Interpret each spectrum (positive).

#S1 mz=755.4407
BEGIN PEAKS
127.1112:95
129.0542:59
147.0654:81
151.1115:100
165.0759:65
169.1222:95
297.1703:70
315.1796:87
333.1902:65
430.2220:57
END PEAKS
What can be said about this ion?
By mass alone: 169.1222 C10H17O2+, 151.1115 C10H15O+, 129.0542 C6H9O3+. No confident formula. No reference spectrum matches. RT 3.9 min.

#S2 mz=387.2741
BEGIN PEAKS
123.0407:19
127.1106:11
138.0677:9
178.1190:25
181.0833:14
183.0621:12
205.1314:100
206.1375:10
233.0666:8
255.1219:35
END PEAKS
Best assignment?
Composition C20H36N4NaO2+; not identified further. This scan alone may not settle the call. RT 3.3 min.
Assigned peaks: m/z 178.1190 C9H17NNaO+; m/z 181.0833 C8H11N3O2+•; m/z 205.1314 C10H18N2NaO+ (C10H18N2O lost)

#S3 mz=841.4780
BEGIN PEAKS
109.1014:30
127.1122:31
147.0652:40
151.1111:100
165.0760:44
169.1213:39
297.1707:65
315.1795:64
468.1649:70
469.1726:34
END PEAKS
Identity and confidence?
By mass alone: 127.1122 C8H15O+, 109.1014 C8H13+. No confident formula. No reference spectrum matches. RT 4.5 min.

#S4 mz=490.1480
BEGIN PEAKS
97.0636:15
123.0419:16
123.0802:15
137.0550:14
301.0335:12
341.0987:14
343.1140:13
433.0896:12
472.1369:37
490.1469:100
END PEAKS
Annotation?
Neutral losses: H2O to 472.1369. By mass alone: 123.0802 C8H11O+. No confident formula. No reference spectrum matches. RT 4.5 min.

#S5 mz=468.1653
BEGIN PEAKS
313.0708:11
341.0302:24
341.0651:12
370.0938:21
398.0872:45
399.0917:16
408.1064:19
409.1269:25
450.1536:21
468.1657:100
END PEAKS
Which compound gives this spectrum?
Ion formula probably C25H26NO8+. RT 4.3 min.
Assigned peaks: m/z 313.0708 C17H13O6+ (C8H13NO2 lost); m/z 341.0651 C18H13O7+ (C7H13NO lost); m/z 398.0872 C20H16NO8+ (C5H10 lost); m/z 408.1064 C22H18NO7+ (C3H8O lost); m/z 409.1269 C23H21O7+ (C2H5NO lost); m/z 450.1536 C25H24NO7+ (H2O lost); m/z 468.1657 C25H26NO8+ (precursor)

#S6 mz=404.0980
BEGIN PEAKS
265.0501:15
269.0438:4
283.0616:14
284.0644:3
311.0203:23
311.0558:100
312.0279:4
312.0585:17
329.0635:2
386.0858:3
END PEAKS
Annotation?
Ion formula probably C19H18NO9+. RT 3.1 min.
Assigned peaks: m/z 265.0501 C16H9O4+ (C3H9NO5 lost); m/z 311.0558 C17H11O6+ (C2H7NO3 lost)

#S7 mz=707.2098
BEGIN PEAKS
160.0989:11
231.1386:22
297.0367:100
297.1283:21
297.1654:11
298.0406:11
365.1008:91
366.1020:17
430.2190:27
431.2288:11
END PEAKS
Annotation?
Composition C38H36NaO12+; not identified further. This scan alone may not settle the call. RT 4.1 min.
Assigned peaks: m/z 231.1386 C15H19O2+; m/z 297.0367 C14H10NaO6+; m/z 365.1008 C21H17O6+

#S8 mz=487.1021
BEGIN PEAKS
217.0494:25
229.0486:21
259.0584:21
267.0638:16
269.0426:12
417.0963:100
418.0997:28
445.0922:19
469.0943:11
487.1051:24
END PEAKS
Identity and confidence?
No confident formula. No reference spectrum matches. RT 3.6 min.

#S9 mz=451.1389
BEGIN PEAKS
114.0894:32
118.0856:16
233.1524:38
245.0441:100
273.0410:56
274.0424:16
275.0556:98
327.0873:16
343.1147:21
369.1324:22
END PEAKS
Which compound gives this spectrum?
Ion formula probably C25H23O8+. Another ion of the same compound would help confirm this. RT 4.3 min.

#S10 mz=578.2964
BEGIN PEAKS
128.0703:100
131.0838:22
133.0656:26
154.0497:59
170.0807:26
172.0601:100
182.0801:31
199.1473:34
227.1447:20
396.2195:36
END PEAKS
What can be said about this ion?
Ion formula probably C30H44NO10+. RT 4.5 min.
Assigned peaks: m/z 154.0497 C7H8NO3+; m/z 170.0807 C8H12NO3+; m/z 172.0601 C7H10NO4+; m/z 182.0801 C9H12NO3+; m/z 199.1473 C15H19+

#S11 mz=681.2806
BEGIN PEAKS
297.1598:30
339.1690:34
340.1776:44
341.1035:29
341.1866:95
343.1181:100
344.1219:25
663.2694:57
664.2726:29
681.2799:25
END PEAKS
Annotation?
Neutral losses: H2O to 663.2694. Formula candidates: C37H42N2NaO9+, score 0.49; C31H45N4O11S+, score 0.20. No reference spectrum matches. RT 3.9 min.

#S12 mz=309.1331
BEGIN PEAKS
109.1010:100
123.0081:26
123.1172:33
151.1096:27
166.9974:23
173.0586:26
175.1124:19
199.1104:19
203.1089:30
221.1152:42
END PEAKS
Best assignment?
Ion formula probably C16H21O6+. RT 3.8 min.
Assigned peaks: m/z 109.1010 C8H13+; m/z 123.1172 C9H15+ (C7H6O6 lost); m/z 173.0586 C11H9O2+ (C5H12O4 lost); m/z 175.1124 C12H15O+ (C4H6O5 lost); m/z 199.1104 C14H15O+ (C2H6O5 lost)

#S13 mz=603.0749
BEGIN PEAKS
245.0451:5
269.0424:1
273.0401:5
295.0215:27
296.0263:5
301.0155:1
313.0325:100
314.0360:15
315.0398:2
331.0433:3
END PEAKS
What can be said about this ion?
Formula candidates: C28H20NaO14+, score 0.60. If right, neutral C28H20O14, [M+Na]+. Under C28H20NaO14+: assigned ions: 295.0215 C14H8NaO6+, 273.0401 C14H9O6+, 245.0451 C13H9O5+. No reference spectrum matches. RT 3.3 min.

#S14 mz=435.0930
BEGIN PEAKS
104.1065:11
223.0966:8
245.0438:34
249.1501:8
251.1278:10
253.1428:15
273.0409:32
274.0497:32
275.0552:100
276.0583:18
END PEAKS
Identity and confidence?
By mass alone: 104.1065 C5H14NO+. No confident formula. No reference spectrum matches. RT 3.3 min.

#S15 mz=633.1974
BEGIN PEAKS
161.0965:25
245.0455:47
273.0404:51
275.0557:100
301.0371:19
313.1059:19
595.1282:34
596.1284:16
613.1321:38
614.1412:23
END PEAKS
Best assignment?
No confident formula. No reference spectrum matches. RT 4.4 min.

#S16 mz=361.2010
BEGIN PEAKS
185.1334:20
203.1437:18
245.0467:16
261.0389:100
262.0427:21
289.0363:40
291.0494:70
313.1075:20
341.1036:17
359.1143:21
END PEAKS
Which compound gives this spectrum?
Ion formula probably C21H29O5+. Much of the strong signal is not assigned to this ion. RT 3.8 min.

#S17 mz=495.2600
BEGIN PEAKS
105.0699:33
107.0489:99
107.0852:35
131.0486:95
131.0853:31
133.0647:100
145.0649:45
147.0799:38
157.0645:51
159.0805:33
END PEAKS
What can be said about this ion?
Ion formula probably C26H39O9+. RT 4.2 min.
Assigned peaks: m/z 105.0699 C8H9+; m/z 107.0489 C7H7O+; m/z 107.0852 C8H11+; m/z 131.0486 C9H7O+; m/z 131.0853 C10H11+; m/z 133.0647 C9H9O+; m/z 145.0649 C10H9O+; m/z 147.0799 C10H11O+; m/z 157.0645 C11H9O+; m/z 159.0805 C11H11O+

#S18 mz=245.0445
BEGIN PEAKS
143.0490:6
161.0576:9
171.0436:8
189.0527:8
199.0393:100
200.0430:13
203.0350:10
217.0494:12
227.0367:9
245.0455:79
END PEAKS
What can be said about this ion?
Ion formula probably C13H9O5+. The call may need more than this one scan. RT 3.0 min.
Assigned peaks: m/z 143.0490 C10H7O+ (C3H2O4 lost); m/z 171.0436 C11H7O2+ (C2H2O3 lost); m/z 199.0393 C12H7O3+ (CH2O2 lost); m/z 217.0494 C12H9O4+ (CO lost); m/z 245.0455 C13H9O5+ (precursor)

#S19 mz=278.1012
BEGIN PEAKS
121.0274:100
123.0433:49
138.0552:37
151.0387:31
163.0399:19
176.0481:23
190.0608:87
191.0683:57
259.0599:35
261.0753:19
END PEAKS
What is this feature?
Ion formula probably C14H16NO5+. This scan alone may not settle the call. RT 2.8 min.

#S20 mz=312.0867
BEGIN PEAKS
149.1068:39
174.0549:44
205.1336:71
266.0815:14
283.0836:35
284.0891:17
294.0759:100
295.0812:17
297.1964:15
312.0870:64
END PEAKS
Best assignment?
Ion formula probably C17H14NO5+. RT 2.6 min.
Assigned peaks: m/z 174.0549 C10H8NO2+ (C7H6O3 lost); m/z 266.0815 C16H12NO3+ (CH2O2 lost); m/z 283.0836 C16H13NO4+•; m/z 294.0759 C17H12NO4+ (H2O lost); m/z 312.0870 C17H14NO5+ (precursor)

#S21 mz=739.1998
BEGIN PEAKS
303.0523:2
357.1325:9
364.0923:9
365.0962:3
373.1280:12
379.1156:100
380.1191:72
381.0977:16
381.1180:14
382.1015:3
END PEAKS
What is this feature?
Ion formula probably C38H36NaO14+. RT 4.2 min.
Assigned peaks: m/z 357.1325 C20H21O6+; m/z 373.1280 C20H21O7+; m/z 380.1191 C29H16O+•; m/z 381.0977 C21H17O7+

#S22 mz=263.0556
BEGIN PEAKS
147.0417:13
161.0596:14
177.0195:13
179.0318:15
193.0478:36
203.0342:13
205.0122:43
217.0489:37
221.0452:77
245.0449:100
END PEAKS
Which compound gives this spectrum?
Neutral losses: H2O to 245.0449, C2H2O to 221.0452, CH2O2 to 217.0489, C2H4O2 to 203.0342. No confident formula. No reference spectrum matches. RT 1.8 min.

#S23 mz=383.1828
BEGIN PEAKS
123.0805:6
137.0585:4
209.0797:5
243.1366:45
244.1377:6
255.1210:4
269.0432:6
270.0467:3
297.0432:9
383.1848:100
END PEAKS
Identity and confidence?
By mass alone: 123.0805 C8H11O+. No confident formula. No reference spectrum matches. RT 3.8 min.

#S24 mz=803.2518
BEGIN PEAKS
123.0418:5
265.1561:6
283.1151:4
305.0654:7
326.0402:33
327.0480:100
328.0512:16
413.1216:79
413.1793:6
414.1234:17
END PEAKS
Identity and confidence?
Ion formula probably C40H44NaO16+. RT 3.7 min.
Assigned peaks: m/z 265.1561 C17H22NaO+; m/z 283.1151 C12H20NaO6+; m/z 305.0654 C15H13O7+

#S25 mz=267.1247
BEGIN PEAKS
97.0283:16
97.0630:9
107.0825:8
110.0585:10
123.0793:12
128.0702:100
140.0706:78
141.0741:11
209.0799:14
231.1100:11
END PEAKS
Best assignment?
No confident formula. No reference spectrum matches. RT 3.2 min.

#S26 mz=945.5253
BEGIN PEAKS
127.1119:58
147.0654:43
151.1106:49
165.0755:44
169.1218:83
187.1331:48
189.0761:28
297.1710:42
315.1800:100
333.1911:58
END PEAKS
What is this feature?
By mass alone: 169.1218 C10H17O2+, 127.1119 C8H15O+. No confident formula. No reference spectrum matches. RT 4.5 min.

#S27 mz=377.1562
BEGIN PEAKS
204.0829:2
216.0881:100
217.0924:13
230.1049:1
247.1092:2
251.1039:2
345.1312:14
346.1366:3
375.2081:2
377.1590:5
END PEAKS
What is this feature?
Likely formula C16H20N6O5 ([M+H]+, ion C16H21N6O5+). RT 2.7 min.
Assigned peaks: m/z 216.0881 C10H10N5O+ (C6H11NO4 lost); m/z 345.1312 C15H17N6O4+ (CH4O lost); m/z 377.1590 C16H21N6O5+ (precursor)
Chance of each structure for C16H20N6O5 [M+H]+: COC(=O)NC(CCc1c(C)nc2n(C)c3nc[nH]c3c(=O)n12)C(=O)OC 0.48; not listed 0.52

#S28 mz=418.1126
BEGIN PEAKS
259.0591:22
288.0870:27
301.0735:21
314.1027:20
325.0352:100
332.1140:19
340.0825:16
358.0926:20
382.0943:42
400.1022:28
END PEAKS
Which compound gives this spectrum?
Neutral losses: H2O to 400.1022. No confident formula. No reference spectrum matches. RT 2.9 min.

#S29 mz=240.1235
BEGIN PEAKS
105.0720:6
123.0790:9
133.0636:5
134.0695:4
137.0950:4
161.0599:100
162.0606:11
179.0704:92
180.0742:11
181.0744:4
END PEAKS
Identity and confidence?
Formula candidates: C12H18NO4+, score 0.57. Under C12H18NO4+: main product ions: 179.0704 C10H11O3+, 161.0599 C10H9O2+, 133.0636 C9H9O+. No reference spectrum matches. RT 2.2 min.

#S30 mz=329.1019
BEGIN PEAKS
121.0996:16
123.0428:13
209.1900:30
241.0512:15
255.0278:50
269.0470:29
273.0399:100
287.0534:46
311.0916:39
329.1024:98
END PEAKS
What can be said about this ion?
Likely formula C18H16O6 ([M+H]+, ion C18H17O6+). RT 4.3 min.
Assigned peaks: m/z 273.0399 C14H9O6+ (C4H8 lost); m/z 287.0534 C15H11O6+ (C3H6 lost); m/z 311.0916 C18H15O5+ (H2O lost); m/z 329.1024 C18H17O6+ (precursor)
Chance of each structure for C18H16O6 [M+H]+: Ugaxanthone, CC(C)=CCc1c(O)cc(O)c2c(=O)c3ccc(O)c(O)c3oc12 0.07; CC1(C)CCc2c(c(O)cc3oc4c(O)cc(O)cc4c(=O)c23)O1 0.07; 1,3,6,7-Tetrahydroxy-8-prenylxanthone, CC(C)=CCc1c(O)c(O)cc2oc3cc(O)cc(O)c3c(=O)c12 0.05; CC(C)=CCc1c(O)cc2oc3c(O)c(O)ccc3c(=O)c2c1O 0.05; CC(C)=CCc1c(O)cc(O)c2c(=O)c3cc(O)cc(O)c3oc12 0.04; not listed 0.72

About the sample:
Species: Penicillium janczewskii
MS platform: impact HD
Study design: Diverse fungal isolates were grown on a Cheerios-based medium and their extracts profiled by LC-MS/MS for GNPS molecular networking. Runs include fungal samples, medium controls, blanks and pooled QC.
Preparation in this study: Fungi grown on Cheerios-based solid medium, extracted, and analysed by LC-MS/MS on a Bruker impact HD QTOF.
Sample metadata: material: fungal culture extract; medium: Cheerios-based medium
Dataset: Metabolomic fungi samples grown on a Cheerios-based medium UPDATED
Tags: Metabolomic, fungi, Microbes, Cheerios
Repository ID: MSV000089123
